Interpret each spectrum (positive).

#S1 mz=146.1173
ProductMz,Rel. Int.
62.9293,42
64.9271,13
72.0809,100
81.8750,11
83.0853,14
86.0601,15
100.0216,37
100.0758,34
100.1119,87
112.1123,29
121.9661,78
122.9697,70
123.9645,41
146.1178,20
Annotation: Composition C7H16NO2+; not identified further. The spectrum may be mixed. Observed at 7.1 min. CE 40.

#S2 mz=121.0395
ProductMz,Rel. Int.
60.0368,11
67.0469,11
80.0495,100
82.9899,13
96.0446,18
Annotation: Unassigned. Observed at 7.1 min. CE 40.

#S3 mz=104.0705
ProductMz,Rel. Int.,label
58.0654,12,C3H8N+ loss of CH2O2
60.0811,100,C3H10N+ loss of CO2
Annotation: C4H10NO2+; most likely C4H9NO2 as [M+H]+. No structure assigned. The spectrum may be mixed. Observed at 7.3 min. CE 40.
Ranked candidates: 2-aminobutyric acid, CCC(N)C(=O)O as [M+H]+: 14%; gamma-Aminobutyric acid, NCCCC(=O)O as [M+H]+: 3%; carboxy(trimethyl)azanium, C[N+](C)(C)C(=O)O as [M]+: 3%; not listed: 80%

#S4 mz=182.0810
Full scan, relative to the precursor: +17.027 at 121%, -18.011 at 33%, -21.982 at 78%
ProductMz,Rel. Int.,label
59.0494,26,C3H7O+
75.9836,29,
117.9904,100,
136.0759,65,C8H10NO+ loss of CH2O2
154.0864,65,C8H12NO2+ loss of CO
Annotation: C9H12NO3+; most likely C9H11NO3 as [M+H]+. No structure assigned. Observed at 7.3 min. CE 40.
Ranked candidates for C9H11NO3 [M+H]+: 3-Hydroxyphenylalanine, NC(Cc1cccc(O)c1)C(=O)O: 34%; 8-cyclopropyl-3-oxa-8-azabicyclo[3.2.1]octane-2,4-dione, O=C1OC(=O)C2CCC1N2C1CC1: 4%; not listed: 62%

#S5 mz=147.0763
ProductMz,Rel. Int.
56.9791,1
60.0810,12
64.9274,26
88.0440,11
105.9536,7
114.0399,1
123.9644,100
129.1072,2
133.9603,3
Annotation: Composition C5H11N2O3+; not identified further. The spectrum may be mixed. Observed at 7.3 min. CE 40.

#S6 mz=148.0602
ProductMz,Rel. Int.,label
60.0810,100,C3H10N+ loss of C2O4
84.0443,7,C4H6NO+ loss of CH2O2 + H2O
87.0441,6,C4H7O2+ loss of CH3NO2
89.0405,75,
104.0880,7,
130.1036,13,
Annotation: [M+H]+ of C5H9NO4, probably glutamic acid, NC(CCC(=O)O)C(=O)O. The spectrum may be mixed. Observed at 7.4 min. CE 40.
Ranked candidates for C5H9NO4 [M+H]+: glutamic acid, NC(CCC(=O)O)C(=O)O: 84%; not listed: 16%

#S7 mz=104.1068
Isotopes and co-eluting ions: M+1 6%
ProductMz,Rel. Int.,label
58.0654,2,C3H8N+ loss of C2H6O
59.0733,1,
60.0811,18,C3H10N+ loss of C2H4O
104.1070,100,precursor
Annotation: [M]+ of C5H14NO; best candidate, uncertain: Choline, C[N+](C)(C)CCO. Class: Organonitrogen compounds. Observed at 7.5 min. CE 40.
Ranked candidates for C5H14NO [M]+: Choline, C[N+](C)(C)CCO: 62%; not listed: 38%

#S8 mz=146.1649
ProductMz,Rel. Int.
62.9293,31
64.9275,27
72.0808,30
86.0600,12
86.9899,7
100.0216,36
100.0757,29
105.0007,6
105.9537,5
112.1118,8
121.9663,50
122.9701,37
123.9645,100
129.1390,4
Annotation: Composition C7H20N3+; not identified further. Some main peaks are unassigned, so the spectrum may be mixed. The spectrum may be mixed. Observed at 7.5 min. CE 40.

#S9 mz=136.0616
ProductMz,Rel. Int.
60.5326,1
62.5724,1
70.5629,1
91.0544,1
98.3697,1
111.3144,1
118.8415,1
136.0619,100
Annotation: Composition C5H6N5+; not identified further. This scan alone may not settle the call. Observed at 7.6 min. CE 40.

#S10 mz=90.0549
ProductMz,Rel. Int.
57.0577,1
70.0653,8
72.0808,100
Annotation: Composition C3H8NO2+; not identified further. Some main peaks are unassigned, so the spectrum may be mixed. The spectrum may be mixed. Observed at 7.6 min. CE 40.

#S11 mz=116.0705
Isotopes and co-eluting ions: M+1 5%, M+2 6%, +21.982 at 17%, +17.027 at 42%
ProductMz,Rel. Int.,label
70.0652,100,C4H8N+ pyrrolinium (proline/pyrrolidine immonium)
98.0601,4,C5H8NO+ loss of H2O
116.0707,25,precursor
Annotation: [M+H]+ of C5H9NO2, probably Proline, O=C(O)C1CCCN1. Class: Carboxylic acids and derivatives. Observed at 7.7 min. CE 40.
Ranked candidates for C5H9NO2 [M+H]+: Proline, O=C(O)C1CCCN1: 79%; not listed: 21%

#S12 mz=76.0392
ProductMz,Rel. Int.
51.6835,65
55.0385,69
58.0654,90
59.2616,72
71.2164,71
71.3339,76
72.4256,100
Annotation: Composition C2H6NO2+; not identified further. This scan alone may not settle the call. Some main peaks are unassigned, so the spectrum may be mixed. Observed at 7.7 min. CE 40.

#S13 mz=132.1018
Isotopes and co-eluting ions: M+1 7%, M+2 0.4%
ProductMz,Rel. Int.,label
69.0701,9,C5H9+ loss of CH5NO2
86.0965,100,C5H12N+ loss of CH2O2
132.1021,1,precursor
Annotation: Tentatively Isoleucine, CCC(C)C(N)C(=O)O or a related isomer (C6H13NO2, [M+H]+). Observed at 7.8 min. CE 40.
Ranked candidates for C6H13NO2 [M+H]+: Isoleucine, CCC(C)C(N)C(=O)O: 32%; Leucine, CC(C)CC(N)C(=O)O: 9%; Norleucine, CCCCC(N)C(=O)O: 3%; not listed: 56%

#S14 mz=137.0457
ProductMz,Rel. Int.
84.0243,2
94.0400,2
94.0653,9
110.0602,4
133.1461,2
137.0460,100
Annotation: Composition C5H5N4O+; not identified further. This scan alone may not settle the call. The spectrum may be mixed. Observed at 7.8 min. CE 40.

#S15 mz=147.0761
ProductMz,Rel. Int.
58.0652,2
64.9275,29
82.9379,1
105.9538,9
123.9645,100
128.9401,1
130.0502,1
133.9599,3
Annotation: Composition C5H11N2O3+; not identified further. Some main peaks are unassigned, so the spectrum may be mixed. The spectrum may be mixed. Observed at 7.9 min. CE 40.

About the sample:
Organism or sample type: Mus musculus
Mass spectrometer: Thermo Q Exactive Plus Orbitrap
Study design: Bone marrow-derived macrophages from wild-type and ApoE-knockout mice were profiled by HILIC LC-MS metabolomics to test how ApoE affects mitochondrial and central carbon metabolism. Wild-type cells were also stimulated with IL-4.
Material: bone marrow-derived macrophages
Genotype: wild type
Treatment: untreated
Run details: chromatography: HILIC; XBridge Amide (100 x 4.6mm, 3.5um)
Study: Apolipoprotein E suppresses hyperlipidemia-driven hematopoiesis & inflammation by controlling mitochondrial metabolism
